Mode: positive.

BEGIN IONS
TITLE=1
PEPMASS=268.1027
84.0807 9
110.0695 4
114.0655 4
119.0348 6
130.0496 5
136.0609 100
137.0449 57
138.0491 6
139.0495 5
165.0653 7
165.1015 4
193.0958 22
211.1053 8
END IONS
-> Neutral losses: C5H8O4 to 136.0609. Retention 0.4 min.

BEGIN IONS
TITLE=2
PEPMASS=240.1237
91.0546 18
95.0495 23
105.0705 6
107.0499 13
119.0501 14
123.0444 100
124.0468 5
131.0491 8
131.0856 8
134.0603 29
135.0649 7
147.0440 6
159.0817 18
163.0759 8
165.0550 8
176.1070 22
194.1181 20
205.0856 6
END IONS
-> Ion C12H18NO4+, likely [M+H]+ of C12H17NO4; structure open. (p = 0.82). Retention 1.0 min.
Peak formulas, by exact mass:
m/z 205.0856 C12H13O3+ (H2O + NH3 lost)
m/z 194.1181 C11H16NO2+ (CH2O2 lost)
m/z 176.1070 C11H14NO+ (CH2O2 + H2O lost)
m/z 165.0550 C9H9O3+ (C3H9NO lost)
m/z 163.0759 C10H11O2+ (C2H7NO2 lost)
m/z 159.0817 C11H11O+ (CH7NO3 lost)
m/z 147.0440 C9H7O2+ (C3H11NO2 lost)
m/z 134.0603 C8H8NO+
m/z 131.0856 C10H11+
m/z 131.0491 C9H7O+
m/z 123.0444 C7H7O2+
m/z 119.0501 C8H7O+
m/z 107.0499 C7H7O+
m/z 105.0705 C8H9+
m/z 95.0495 C6H7O+
m/z 91.0546 C7H7+
Ranked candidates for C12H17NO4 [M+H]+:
0.25 CC(CO)NC(Cc1ccc(O)cc1)C(=O)O
0.04 3-(4-hydroxyphenyl)-2-(2-hydroxypropylamino)propanoic acid, CC(O)CNC(Cc1ccc(O)cc1)C(=O)O
0.71 none of these

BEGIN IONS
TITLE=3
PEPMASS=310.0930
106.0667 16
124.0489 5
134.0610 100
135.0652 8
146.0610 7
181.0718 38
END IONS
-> [M+H]+ of C14H15NO7; a weak lead is Indoxyl-beta-glucuronide, O=C(O)C1OC(Oc2c[nH]c3ccccc23)C(O)C(O)C1O or something close to it. (p = 0.51). Retention 1.6 min.
Peak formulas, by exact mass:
m/z 146.0610 C9H8NO+
m/z 134.0610 C8H8NO+
Ranked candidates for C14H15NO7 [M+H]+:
0.51 Indoxyl-beta-glucuronide, O=C(O)C1OC(Oc2c[nH]c3ccccc23)C(O)C(O)C1O
0.49 none of these

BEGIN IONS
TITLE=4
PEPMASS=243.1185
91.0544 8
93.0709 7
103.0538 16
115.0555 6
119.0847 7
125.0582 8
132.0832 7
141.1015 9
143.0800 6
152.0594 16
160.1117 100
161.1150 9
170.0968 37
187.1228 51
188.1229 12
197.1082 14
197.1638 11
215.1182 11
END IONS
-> By mass alone: 91.0544 C7H7+. Retention 3.0 min.

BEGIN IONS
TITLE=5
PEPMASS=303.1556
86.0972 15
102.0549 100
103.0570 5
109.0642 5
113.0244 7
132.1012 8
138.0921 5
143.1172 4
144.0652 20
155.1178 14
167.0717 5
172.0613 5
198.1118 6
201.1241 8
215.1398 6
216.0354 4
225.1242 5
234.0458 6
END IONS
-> Ion C13H23N2O6+, likely [M+H]+ of C13H22N2O6; structure open. Class: Carboxylic acids and derivatives. (p = 0.86). Retention 3.1 min.
Peak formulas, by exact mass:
m/z 225.1242 C11H17N2O3+ (C2H6O3 lost)
m/z 215.1398 C10H19N2O3+ (C3H4O3 lost)
m/z 201.1241 C9H17N2O3+
m/z 172.0613 C7H10NO4+
m/z 155.1178 C8H15N2O+
m/z 144.0652 C6H10NO3+
m/z 138.0921 C8H12NO+
m/z 132.1012 C6H14NO2+
m/z 113.0244 C5H5O3+
m/z 109.0642 C7H9O+
m/z 102.0549 C4H8NO2+
m/z 86.0972 C5H12N+

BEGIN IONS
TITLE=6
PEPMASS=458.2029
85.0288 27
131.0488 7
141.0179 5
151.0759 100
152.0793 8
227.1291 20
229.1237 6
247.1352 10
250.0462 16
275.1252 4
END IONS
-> Tentative composition C21H32NO10+. (p = 0.57). Retention 3.4 min.
Peak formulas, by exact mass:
m/z 229.1237 C15H17O2+
m/z 227.1291 C12H19O4+
m/z 151.0759 C9H11O2+
m/z 141.0179 C6H5O4+
m/z 131.0488 C9H7O+
m/z 85.0288 C4H5O2+
Ranked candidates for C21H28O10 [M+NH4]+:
0.14 gamma-CEHC glucuronide, Cc1c(OC2OC(C(=O)O)C(O)C(O)C2O)cc2c(c1C)OC(C)(CCC(=O)O)CC2
0.86 none of these

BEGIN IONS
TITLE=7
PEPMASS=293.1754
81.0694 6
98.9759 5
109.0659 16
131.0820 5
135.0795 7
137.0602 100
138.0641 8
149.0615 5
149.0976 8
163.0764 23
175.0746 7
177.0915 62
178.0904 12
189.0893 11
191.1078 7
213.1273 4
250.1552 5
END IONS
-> Candidate ion formulas, none certain: C17H25O4+, score 0.68. If right, neutral C17H24O4, [M+H]+. If C17H25O4+: fragments: 213.1273 C15H17O+, 191.1078 C12H15O2+, 177.0915 C11H13O2+, 163.0764 C10H11O2+, 137.0602 C8H9O2+, 109.0659 C7H9O+, 81.0694 C6H9+. Retention 4.4 min.

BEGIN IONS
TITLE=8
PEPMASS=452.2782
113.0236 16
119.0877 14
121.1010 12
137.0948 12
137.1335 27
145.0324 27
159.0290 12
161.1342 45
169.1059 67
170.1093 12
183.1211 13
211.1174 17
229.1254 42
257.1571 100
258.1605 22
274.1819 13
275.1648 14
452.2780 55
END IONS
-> By mass alone: 121.1010 C9H13+, 113.0236 C5H5O3+. Retention 4.5 min.

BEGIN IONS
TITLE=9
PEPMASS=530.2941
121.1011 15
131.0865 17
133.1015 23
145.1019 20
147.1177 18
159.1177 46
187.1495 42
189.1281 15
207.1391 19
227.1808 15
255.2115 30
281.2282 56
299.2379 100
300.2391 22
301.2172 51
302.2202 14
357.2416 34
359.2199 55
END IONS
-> By mass alone: 159.1177 C12H15+, 147.1177 C11H15+, 145.1019 C11H13+, 133.1015 C10H13+, 131.0865 C10H11+, 121.1011 C9H13+. Retention 4.5 min.

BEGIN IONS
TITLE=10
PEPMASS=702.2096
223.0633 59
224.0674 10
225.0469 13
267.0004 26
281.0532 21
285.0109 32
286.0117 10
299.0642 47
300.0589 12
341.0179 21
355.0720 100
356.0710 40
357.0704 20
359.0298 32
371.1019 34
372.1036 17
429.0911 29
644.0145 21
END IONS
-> Unknown. Retention 9.6 min.

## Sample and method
Sample origin: Homo sapiens
Instrument: maXis
Preparation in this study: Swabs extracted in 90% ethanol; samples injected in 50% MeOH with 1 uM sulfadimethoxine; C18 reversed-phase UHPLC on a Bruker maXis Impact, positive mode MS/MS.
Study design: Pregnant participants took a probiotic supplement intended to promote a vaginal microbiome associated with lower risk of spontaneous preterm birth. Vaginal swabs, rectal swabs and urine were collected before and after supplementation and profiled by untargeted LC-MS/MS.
Treatment: after probiotic supplement
Material: urine
Method: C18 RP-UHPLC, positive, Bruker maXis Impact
Clinical group: pregnant
Study: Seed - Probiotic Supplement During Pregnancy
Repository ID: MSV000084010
